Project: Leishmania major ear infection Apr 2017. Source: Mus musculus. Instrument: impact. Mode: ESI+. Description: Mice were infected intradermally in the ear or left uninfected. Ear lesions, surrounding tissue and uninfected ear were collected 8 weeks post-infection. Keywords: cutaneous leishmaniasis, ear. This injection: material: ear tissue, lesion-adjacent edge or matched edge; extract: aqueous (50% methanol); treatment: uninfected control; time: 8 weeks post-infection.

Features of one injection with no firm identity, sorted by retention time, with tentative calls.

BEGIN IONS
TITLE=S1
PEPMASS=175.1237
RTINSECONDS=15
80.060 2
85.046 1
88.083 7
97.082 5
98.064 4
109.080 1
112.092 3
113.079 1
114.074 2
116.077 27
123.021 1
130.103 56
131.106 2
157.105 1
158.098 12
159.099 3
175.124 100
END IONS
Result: Mass differences fit NH3 to 158.098, CH3NO to 130.103. Formula: undetermined. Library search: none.

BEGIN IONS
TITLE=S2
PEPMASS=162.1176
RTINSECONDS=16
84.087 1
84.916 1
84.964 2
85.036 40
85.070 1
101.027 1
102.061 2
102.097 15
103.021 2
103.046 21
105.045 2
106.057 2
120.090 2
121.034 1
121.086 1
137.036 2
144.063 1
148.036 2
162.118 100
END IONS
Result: Mass differences fit C3H9N to 103.046, C2H4O2 to 102.097. Formula: undetermined. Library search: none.

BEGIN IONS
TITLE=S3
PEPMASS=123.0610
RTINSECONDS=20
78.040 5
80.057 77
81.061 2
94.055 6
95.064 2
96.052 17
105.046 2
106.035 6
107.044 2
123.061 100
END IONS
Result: Mass differences fit HCN to 96.052, HNCO to 80.057. Formula: undetermined. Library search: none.

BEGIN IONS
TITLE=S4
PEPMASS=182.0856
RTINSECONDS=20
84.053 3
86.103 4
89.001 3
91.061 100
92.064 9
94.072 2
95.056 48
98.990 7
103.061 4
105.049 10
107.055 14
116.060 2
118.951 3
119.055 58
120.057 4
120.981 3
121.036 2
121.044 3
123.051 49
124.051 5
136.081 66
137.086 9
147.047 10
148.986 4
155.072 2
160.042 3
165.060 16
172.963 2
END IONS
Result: Mass differences fit NH3 to 165.060, CH2O2 to 136.081, C2H5NO2 to 107.055. Formula: undetermined. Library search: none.

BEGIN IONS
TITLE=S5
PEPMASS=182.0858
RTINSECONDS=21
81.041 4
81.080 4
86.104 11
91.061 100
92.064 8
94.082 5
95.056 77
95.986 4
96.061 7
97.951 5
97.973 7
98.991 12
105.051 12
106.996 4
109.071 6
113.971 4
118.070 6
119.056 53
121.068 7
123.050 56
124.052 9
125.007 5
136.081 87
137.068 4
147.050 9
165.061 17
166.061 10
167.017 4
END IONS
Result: Mass differences fit NH3 to 165.061, CH2O2 to 136.081. Formula: undetermined. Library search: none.

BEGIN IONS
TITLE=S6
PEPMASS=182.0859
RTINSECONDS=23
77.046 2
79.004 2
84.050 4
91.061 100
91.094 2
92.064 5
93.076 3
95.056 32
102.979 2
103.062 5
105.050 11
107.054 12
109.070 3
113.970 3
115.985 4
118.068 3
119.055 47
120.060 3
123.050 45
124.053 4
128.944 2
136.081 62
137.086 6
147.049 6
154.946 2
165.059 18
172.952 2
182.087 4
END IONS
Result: Mass differences fit CH2O2 to 136.081, C2H5NO2 to 107.054. Formula: undetermined. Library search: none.

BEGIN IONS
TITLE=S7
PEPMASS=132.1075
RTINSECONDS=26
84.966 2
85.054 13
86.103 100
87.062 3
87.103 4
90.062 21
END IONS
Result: Mass differences fit C3H6 to 90.062, CH2O2 to 86.103. Formula: undetermined. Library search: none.

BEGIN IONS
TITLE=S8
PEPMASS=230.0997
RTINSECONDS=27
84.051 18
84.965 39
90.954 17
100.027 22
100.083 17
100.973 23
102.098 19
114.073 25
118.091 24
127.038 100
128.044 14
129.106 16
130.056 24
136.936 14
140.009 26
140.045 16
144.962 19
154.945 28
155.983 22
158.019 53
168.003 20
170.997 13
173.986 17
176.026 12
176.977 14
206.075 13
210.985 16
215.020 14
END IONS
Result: Formula: undetermined. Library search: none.

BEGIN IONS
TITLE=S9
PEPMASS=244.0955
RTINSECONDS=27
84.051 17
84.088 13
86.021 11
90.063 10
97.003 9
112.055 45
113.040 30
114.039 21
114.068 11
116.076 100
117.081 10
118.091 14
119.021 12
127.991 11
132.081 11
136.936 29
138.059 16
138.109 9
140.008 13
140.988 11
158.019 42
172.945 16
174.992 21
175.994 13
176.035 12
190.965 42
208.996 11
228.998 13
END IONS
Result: Mass differences fit C5H8 to 176.035, C5H8O4 to 112.055. Formula: undetermined. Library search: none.

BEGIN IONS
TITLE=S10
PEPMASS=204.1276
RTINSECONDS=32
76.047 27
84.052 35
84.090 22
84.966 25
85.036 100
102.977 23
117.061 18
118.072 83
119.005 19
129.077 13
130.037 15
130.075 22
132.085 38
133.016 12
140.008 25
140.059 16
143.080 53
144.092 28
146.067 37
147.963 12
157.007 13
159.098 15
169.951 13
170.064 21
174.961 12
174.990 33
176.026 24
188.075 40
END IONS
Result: Formula: undetermined. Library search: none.

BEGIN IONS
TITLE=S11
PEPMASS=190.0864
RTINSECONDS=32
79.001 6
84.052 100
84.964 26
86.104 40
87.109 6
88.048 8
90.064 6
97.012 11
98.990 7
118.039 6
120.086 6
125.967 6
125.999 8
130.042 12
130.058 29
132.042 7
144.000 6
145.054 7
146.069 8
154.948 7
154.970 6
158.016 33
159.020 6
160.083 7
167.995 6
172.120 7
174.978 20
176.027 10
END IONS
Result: Best ion formula, uncertain: C11H12NO2+. Some main peaks are unassigned, so the spectrum may be mixed.

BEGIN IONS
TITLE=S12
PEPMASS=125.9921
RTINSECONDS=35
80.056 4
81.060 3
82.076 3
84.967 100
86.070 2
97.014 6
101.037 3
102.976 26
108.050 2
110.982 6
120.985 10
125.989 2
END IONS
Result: Reads as inorganic or metal-containing ion. (p = 0.80)

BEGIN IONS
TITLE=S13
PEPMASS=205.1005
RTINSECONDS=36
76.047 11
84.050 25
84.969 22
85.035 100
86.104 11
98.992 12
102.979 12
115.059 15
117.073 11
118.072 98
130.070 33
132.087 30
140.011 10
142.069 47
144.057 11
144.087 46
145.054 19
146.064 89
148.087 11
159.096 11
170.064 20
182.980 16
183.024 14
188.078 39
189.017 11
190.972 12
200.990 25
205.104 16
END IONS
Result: Mass differences fit H2O + NH3 to 170.064, CH2O2 to 159.096, C2H5NO2 to 130.070. Formula: undetermined. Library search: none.

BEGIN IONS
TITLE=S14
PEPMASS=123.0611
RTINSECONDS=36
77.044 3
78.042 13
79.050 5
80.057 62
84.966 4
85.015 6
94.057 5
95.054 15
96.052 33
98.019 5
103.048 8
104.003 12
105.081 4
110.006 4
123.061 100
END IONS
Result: Mass differences fit HCN to 96.052, HNCO to 80.057. Formula: undetermined. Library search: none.

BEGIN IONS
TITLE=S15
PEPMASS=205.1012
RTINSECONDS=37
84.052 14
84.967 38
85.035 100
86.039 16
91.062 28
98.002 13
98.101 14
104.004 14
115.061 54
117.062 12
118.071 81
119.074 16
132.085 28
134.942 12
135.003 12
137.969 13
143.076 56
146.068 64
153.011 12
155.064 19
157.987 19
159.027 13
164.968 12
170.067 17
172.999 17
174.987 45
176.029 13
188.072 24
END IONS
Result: Formula: undetermined. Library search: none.

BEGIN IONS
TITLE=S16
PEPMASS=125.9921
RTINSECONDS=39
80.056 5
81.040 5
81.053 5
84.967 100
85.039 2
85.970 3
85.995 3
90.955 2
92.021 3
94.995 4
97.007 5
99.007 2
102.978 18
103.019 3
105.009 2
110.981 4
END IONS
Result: Reads as inorganic or metal-containing ion. (p = 0.80)

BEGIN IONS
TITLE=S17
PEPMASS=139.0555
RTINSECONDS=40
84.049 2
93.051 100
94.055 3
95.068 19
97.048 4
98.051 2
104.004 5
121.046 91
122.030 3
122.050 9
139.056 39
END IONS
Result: Mass differences fit H2O to 121.046, CH2O2 to 93.051. Formula: undetermined. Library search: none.

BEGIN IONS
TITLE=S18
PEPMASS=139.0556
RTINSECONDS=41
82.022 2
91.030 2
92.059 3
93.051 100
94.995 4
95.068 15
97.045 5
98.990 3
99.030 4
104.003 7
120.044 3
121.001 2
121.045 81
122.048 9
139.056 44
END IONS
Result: Mass differences fit H2O to 121.045, CH2O2 to 93.051. Formula: undetermined. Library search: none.

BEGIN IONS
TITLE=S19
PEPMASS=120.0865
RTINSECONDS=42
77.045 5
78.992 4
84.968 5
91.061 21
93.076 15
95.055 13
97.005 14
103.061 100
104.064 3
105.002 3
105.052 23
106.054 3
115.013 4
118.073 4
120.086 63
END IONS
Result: Mass differences fit NH3 to 103.061, HCN to 93.076. Formula: undetermined. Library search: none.
